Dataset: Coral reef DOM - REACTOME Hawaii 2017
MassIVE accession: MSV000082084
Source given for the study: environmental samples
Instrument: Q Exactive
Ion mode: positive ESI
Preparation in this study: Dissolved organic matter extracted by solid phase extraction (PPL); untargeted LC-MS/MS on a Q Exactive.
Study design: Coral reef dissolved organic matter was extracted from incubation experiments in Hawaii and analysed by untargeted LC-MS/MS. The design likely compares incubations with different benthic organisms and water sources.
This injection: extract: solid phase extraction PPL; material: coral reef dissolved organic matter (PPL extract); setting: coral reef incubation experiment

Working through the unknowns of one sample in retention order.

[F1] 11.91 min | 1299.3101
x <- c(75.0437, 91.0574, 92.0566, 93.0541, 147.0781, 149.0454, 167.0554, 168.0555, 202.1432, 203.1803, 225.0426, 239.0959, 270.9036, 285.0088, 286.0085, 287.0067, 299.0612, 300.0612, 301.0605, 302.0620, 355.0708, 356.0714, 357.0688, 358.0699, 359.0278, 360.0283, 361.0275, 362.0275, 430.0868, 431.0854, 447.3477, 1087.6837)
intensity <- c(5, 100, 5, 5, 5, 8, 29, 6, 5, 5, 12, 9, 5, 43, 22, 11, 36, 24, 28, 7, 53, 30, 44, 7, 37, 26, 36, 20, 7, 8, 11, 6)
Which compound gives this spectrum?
Fragments with one fitting formula: 168.0555 C10H6N3+, 93.0541 C3H9O3+. Formula: undetermined. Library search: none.

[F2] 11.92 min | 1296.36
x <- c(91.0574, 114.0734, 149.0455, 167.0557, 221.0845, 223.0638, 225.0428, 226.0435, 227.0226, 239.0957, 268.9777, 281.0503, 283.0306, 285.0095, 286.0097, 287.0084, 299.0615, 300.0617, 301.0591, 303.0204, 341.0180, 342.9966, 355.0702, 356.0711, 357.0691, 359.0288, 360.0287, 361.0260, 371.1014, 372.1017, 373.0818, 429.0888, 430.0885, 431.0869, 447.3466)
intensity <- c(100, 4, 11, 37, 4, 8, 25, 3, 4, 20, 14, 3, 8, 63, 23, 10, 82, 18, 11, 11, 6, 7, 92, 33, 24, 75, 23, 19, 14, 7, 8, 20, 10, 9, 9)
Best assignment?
Likely siloxane background ion. Confidence 0.95.

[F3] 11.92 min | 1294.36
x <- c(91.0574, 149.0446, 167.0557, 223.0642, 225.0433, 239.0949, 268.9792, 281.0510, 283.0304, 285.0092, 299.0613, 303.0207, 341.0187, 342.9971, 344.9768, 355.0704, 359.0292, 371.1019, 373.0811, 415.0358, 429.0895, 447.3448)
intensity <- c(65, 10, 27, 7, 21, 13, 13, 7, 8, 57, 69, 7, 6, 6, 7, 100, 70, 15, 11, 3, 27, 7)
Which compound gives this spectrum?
Likely siloxane background ion. Confidence 0.95.

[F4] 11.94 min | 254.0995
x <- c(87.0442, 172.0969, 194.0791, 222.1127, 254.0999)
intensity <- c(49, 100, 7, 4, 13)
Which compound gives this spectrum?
Fragments with one fitting formula: 172.0969 C8H14NO3+, 87.0442 C4H7O2+. Formula: undetermined. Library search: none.

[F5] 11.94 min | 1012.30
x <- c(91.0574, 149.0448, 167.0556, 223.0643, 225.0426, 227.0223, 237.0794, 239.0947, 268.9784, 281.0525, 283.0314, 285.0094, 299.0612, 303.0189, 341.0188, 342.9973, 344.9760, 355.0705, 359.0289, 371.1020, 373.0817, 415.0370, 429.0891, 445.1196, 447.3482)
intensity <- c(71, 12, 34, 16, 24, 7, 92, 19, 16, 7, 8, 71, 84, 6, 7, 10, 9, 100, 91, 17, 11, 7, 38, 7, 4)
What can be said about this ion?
Likely siloxane background ion. Confidence 0.95.

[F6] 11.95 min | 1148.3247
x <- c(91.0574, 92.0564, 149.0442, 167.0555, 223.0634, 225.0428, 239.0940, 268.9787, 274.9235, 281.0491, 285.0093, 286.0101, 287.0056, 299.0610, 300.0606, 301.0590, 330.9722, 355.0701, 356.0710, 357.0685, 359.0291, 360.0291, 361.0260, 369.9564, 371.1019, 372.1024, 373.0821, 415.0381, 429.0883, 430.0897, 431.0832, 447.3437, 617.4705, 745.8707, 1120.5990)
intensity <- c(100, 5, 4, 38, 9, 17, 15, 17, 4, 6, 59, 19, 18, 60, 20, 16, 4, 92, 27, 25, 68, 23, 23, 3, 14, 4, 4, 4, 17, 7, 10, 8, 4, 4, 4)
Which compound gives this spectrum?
Likely siloxane background ion. Confidence 0.95.

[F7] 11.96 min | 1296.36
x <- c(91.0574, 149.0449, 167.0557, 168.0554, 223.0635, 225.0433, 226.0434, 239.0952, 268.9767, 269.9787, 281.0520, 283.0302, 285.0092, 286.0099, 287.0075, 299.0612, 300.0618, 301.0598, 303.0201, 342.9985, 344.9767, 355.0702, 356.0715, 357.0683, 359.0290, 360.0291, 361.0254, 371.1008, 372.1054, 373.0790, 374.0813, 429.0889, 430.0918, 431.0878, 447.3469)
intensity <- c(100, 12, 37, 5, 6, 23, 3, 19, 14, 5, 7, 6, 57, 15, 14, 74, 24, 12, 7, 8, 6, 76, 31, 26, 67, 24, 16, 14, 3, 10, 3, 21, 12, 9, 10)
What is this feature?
Likely siloxane background ion. Confidence 0.95.

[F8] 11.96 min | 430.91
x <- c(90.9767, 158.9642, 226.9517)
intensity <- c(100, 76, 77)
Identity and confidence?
Likely inorganic or metal-containing ion. Confidence 0.80.

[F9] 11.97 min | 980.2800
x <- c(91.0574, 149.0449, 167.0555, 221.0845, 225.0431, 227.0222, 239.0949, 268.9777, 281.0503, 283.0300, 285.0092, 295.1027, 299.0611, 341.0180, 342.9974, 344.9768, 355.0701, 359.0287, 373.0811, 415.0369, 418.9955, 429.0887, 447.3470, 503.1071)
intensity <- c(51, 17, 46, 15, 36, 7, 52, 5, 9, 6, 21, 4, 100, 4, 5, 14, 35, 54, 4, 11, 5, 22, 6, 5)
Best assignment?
Likely siloxane background ion. Confidence 0.95.

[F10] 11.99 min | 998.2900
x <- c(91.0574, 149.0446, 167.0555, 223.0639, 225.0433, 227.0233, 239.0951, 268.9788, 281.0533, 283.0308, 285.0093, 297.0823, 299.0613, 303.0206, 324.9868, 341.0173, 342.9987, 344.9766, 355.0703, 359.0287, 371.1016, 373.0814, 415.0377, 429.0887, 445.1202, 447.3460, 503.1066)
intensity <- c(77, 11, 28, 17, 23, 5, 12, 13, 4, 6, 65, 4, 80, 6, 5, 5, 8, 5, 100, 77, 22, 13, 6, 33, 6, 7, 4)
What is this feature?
Likely siloxane background ion. Confidence 0.95.

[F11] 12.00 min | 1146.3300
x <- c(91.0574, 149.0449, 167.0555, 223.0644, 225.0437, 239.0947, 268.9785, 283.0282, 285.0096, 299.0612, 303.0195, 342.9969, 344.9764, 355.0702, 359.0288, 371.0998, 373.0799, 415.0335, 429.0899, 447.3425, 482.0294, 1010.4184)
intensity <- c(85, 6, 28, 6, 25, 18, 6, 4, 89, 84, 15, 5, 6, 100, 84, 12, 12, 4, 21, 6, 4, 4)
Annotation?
Likely siloxane background ion. Confidence 0.95.

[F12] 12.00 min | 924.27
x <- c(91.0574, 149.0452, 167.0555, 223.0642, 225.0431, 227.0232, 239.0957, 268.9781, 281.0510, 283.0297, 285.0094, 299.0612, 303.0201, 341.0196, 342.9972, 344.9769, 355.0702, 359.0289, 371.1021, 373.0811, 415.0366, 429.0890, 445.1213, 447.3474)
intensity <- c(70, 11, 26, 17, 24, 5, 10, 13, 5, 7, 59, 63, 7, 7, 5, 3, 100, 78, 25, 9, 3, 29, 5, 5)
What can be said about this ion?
Likely siloxane background ion. Confidence 0.95.

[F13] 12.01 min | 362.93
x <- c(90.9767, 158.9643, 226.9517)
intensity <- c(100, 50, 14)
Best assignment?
Probably not a sample metabolite as such: salt cluster ion, C2H9O10SNa6+. Confidence 0.97.

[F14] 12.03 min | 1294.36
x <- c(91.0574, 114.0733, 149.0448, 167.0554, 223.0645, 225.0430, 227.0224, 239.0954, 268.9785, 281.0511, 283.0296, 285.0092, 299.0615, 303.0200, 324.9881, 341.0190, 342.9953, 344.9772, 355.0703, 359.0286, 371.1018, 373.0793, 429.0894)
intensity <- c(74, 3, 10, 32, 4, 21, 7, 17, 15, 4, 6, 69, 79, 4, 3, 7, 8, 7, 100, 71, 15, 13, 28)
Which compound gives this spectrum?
Likely siloxane background ion. Confidence 0.95.

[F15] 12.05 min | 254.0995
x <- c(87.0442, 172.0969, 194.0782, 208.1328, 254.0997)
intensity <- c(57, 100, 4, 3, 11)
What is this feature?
Fragments with one fitting formula: 172.0969 C8H14NO3+, 87.0442 C4H7O2+. Formula: undetermined. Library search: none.

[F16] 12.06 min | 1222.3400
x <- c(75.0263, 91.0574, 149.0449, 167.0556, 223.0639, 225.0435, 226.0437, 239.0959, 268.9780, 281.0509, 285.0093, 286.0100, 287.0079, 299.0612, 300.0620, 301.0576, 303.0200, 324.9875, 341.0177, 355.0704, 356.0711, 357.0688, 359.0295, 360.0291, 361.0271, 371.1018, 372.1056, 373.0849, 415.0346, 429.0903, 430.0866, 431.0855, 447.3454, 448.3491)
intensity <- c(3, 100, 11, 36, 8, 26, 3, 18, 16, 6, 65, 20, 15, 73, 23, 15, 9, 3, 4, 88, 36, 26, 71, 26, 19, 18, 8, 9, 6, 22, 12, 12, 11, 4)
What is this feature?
Likely siloxane background ion. Confidence 0.95.
